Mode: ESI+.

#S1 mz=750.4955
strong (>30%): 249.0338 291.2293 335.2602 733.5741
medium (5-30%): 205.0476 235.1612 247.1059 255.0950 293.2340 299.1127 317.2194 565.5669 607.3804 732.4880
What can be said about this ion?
The ion is C38H72NO13+. A better scan would help confirm this. Eluted at 15.8 min.

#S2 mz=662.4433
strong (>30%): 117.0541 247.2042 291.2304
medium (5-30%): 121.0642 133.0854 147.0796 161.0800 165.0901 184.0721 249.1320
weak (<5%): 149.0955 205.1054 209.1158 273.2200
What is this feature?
[M+NH4]+ of C34H60O11; a weak lead is CCCCCCCCCc1ccc(OCCOCCOCCOCCOCCOCCOCCOCCOCC(=O)OC)cc1 or something close to it. Likely class: Phenol ethers. Eluted at 16.4 min.
Peak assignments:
- 117.0541 C5H9O3+
- 121.0642 C8H9O+
- 133.0854 C6H13O3+
- 147.0796 C10H11O+
- 161.0800 C7H13O4+
- 165.0901 C10H13O2+
- 184.0721 C9H12O4+•
- 209.1158 C12H17O3+
- 247.2042 C17H27O+
- 249.1320 C11H21O6+
- 273.2200 C19H29O+
- 291.2304 C19H31O2+
Structure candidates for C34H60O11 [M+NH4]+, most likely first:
- CCCCCCCCCc1ccc(OCCOCCOCCOCCOCCOCCOCCOCCOCC(=O)OC)cc1, p=24%
- CCCCCCCCCc1ccc(OCCOCCOCCOCCOCCOCCOCCOCCOCCC(=O)O)cc1, p=17%
- something else, p=59%

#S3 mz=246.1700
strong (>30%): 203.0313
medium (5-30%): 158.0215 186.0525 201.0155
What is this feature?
Ion formula probably C12H24NO4+. A better scan would help confirm this. Much of the strong signal is not assigned to this ion. Eluted at 5.3 min.

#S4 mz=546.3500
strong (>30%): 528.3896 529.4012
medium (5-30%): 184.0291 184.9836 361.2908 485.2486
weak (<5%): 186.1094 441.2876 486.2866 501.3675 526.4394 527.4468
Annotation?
Ion formula probably C28H53NO7P+. A better scan would help confirm this. Much of the strong signal is not assigned to this ion. Eluted at 13.1 min.

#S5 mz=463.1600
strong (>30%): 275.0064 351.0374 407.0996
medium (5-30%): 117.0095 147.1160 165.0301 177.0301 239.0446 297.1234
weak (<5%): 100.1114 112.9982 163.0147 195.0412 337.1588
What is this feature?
Candidate ion formulas, none certain: C22H28N2O7P+ (score 0.21, explains 89%). Neutral losses: C4H8 to 407.0996. By mass alone: 147.1160 C11H15+. Eluted at 14.3 min.

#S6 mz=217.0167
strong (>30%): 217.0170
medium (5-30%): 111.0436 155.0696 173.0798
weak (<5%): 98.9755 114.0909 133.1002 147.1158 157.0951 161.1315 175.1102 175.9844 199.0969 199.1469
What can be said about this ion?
By mass alone: 111.0436 C6H7O2+. Eluted at 16.5 min.

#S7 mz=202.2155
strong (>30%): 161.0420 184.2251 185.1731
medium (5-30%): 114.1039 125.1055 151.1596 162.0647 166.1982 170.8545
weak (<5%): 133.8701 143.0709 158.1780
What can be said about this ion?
Ion formula probably C12H28NO+. Much of the strong signal is not assigned to this ion. Eluted at 11.5 min.

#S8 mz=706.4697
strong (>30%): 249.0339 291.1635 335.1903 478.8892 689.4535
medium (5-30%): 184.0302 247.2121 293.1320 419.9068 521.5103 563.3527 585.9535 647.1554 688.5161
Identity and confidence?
Ion formula probably C36H68NO12+. A better scan would help confirm this. Eluted at 16.2 min.

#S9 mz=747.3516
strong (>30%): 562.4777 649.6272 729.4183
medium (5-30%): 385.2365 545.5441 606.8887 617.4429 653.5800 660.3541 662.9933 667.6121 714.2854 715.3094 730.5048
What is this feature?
Ion formula probably C34H55N2O16+. Another ion of the same compound would help confirm this. Much of the strong signal is not assigned to this ion. Eluted at 6.3 min.

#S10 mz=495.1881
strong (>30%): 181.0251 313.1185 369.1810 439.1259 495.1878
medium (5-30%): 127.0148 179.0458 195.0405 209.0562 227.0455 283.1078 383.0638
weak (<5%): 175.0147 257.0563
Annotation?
Candidate ion formulas, none certain: C21H37O9P2+ (score 0.57, explains 98%). If right, neutral C21H36O9P2, [M+H]+. Under C21H37O9P2+: fragment formulas: 439.1259 C17H29O9P2+, 383.0638 C13H21O9P2+, 369.1810 C19H30O5P+, 313.1185 C15H22O5P+, 283.1078 C14H20O4P+, 257.0563 C11H14O5P+, 227.0455 C10H12O4P+, 209.0562 C7H14O5P+, 195.0405 C6H12O5P+, 181.0251 C5H10O5P+, 179.0458 C6H12O4P+, 127.0148 C2H8O4P+. Neutral losses: C4H8 to 439.1259. Eluted at 7.4 min.

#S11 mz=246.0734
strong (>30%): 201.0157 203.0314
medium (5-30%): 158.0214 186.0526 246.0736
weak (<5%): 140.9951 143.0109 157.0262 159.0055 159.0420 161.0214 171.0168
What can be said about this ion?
Neutral losses: C2H7N to 201.0157, C2H4O2 to 186.0526. Eluted at 6.5 min.

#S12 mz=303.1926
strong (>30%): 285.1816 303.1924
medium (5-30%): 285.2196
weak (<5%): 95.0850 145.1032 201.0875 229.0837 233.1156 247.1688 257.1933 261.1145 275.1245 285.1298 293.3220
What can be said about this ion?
Neutral losses: H2O to 285.1816. By mass alone: 95.0850 C7H11+. Eluted at 6.7 min.

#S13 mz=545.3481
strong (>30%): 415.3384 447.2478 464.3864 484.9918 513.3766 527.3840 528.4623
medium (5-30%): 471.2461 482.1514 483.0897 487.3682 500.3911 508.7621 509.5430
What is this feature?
Ion formula probably C31H50N2O4P+. Another ion of the same compound would help confirm this. Much of the strong signal is not assigned to this ion. Eluted at 8.6 min.

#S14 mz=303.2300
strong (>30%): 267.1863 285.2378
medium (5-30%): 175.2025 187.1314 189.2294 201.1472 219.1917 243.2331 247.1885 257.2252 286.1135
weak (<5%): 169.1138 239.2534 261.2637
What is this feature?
Ion formula probably C20H31O2+. Much of the strong signal is not assigned to this ion. Eluted at 8.0 min.

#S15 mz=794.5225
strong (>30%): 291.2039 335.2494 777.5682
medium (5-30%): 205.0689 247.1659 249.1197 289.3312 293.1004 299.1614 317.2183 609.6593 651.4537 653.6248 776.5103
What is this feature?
The ion is C40H76NO14+. A better scan would help confirm this. Much of the strong signal is not assigned to this ion. Eluted at 15.6 min.

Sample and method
Source: Mus musculus
Acquired on: LTQ Orbitrap Velos
Preparation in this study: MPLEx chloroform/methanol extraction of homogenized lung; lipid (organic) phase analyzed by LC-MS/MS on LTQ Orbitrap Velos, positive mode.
This injection: material: lung; treatment: mock infection (PBS); time: 4 days; method: lipidomics LC-MS/MS positive mode, LTQ Orbitrap Velos
Data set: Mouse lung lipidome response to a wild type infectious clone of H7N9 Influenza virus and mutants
Tags: omics, lipidomics, H7N9
